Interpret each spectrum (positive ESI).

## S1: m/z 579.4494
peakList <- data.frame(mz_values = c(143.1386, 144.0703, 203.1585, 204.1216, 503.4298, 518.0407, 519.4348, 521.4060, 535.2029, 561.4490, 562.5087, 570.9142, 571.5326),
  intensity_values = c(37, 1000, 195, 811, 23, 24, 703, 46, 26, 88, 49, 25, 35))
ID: Best ion formula, uncertain: C30H64N2O6P+. Retention 8.6 min.

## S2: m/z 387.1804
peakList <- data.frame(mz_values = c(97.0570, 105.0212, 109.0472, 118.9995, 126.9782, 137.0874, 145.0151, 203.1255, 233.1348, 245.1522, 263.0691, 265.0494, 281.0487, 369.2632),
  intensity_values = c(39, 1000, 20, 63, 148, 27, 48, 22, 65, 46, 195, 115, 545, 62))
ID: Best ion formula, uncertain: C22H27O6+. Another ion of the same compound would help confirm this. Some main peaks are unassigned, so the spectrum may be mixed. Retention 8.2 min.

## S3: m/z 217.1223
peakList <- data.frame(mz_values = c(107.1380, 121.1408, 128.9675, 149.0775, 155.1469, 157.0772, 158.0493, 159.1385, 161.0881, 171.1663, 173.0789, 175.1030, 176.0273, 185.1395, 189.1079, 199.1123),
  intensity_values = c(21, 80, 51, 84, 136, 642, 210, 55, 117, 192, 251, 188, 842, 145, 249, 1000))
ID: Best ion formula, uncertain: C14H17O2+. Some main peaks are unassigned, so the spectrum may be mixed. Retention 8.2 min.

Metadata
Species: Homo sapiens
Mass spectrometer: LTQ Orbitrap Velos
Treatment: icMERS-CoV infection
Method: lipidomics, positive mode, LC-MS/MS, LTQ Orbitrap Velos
Extract: MPLEx chloroform/methanol, lipid phase
Material: primary human airway epithelial cells
Time: 12 h
Title: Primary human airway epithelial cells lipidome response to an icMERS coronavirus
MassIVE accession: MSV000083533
